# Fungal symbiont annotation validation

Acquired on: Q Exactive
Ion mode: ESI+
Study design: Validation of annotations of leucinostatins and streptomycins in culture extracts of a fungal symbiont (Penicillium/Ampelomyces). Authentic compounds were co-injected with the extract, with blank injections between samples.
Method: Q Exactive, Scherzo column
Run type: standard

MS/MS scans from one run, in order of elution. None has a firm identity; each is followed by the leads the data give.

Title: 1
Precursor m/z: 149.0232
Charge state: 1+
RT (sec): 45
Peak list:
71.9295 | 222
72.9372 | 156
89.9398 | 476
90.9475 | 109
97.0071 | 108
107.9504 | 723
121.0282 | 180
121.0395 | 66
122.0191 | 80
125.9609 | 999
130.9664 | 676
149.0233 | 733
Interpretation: Likely inorganic or metal-containing ion. (p = 0.80)

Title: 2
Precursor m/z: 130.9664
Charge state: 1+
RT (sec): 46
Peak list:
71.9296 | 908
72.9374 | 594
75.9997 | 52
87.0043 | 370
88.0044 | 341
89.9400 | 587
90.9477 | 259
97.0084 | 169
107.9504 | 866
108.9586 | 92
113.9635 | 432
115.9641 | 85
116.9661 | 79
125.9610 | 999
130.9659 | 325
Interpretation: Likely iron adduct ion: FeC2H5NO2+. (p = 0.97)

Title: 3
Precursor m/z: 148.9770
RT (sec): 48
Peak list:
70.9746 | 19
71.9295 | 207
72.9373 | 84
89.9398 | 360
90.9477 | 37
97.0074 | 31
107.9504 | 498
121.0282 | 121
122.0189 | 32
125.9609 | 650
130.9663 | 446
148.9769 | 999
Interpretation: Likely inorganic or metal-containing ion. (p = 0.80)

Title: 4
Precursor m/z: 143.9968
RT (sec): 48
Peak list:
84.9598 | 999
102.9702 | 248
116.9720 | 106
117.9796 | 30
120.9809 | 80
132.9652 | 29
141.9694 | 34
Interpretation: Likely inorganic or metal-containing ion. (p = 0.80)

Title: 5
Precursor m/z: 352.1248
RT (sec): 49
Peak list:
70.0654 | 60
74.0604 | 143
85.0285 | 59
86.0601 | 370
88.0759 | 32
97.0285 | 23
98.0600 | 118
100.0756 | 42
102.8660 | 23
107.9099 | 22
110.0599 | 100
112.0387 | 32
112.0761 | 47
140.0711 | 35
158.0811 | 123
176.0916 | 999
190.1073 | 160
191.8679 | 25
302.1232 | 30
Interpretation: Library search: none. Candidate ion formulas, none certain: C13H22NO10+ 0.21; C14H26NO5S2+ 0.12. Mass differences fit C6H8O6 to 176.0916.

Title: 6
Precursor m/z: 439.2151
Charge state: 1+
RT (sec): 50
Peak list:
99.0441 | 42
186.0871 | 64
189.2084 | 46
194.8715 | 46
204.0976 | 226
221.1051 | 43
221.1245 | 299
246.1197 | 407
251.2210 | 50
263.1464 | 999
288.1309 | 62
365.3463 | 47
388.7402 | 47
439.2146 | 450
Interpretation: Peaks explained: 288.1309 C10H18N5O5+, 263.1464 C8H19N6O4+, 246.1197 C8H16N5O4+, 221.1245 C7H17N4O4+, 204.0976 C7H14N3O4+, 186.0871 C7H12N3O3+. C15H31N6O9+; most likely C15H30N6O9 as [M+H]+. No structure assigned. Class: Organooxygen compounds. (p = 0.87)

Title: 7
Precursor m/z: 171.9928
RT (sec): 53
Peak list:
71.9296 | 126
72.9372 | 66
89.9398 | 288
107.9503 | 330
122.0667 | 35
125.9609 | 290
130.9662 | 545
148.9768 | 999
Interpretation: Likely inorganic or metal-containing ion. (p = 0.80)

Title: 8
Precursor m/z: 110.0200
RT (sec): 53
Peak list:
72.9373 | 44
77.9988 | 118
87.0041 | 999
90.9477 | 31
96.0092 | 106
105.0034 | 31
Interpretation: Likely magnesium adduct ion: MgC2H4N3O+. (p = 0.92)

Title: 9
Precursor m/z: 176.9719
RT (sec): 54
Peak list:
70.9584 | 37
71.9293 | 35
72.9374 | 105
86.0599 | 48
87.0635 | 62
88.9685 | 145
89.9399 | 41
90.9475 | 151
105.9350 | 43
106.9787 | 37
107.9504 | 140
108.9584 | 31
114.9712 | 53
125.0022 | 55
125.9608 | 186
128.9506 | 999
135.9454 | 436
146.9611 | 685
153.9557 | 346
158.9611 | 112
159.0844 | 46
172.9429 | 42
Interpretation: Likely inorganic or metal-containing ion. (p = 0.80)

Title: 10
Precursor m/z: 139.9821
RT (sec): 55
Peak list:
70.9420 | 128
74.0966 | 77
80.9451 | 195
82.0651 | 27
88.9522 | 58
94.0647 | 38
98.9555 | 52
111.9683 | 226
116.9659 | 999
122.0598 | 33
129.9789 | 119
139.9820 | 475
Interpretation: Likely inorganic or metal-containing ion. (p = 0.80)

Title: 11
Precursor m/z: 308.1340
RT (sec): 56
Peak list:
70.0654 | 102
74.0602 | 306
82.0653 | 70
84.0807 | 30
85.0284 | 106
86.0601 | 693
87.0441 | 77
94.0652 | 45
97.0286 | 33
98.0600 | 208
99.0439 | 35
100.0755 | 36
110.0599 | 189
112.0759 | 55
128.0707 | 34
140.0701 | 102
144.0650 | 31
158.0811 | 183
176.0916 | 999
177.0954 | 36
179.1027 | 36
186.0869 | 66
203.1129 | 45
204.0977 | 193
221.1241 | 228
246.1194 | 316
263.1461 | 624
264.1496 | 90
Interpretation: Tentative composition C12H22NO8+. This spectrum alone may not be enough to confirm it. (p = 0.75)

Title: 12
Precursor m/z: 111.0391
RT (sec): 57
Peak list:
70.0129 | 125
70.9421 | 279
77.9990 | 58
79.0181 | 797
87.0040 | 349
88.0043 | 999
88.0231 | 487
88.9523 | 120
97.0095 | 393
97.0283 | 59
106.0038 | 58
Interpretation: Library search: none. No confident formula.

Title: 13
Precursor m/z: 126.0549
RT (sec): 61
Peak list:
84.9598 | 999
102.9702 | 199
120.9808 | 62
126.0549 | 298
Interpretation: Tentative composition C6H8NO2+. This spectrum alone may not be enough to confirm it. Much of the strong signal is not assigned to this ion.

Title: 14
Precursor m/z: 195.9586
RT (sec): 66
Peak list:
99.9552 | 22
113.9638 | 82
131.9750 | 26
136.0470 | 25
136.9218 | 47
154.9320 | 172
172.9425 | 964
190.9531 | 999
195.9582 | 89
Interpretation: Likely inorganic or metal-containing ion. (p = 0.80)

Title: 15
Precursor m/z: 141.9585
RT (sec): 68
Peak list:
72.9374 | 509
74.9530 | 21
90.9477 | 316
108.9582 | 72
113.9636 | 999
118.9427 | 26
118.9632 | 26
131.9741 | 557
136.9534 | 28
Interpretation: Likely inorganic or metal-containing ion. (p = 0.80)
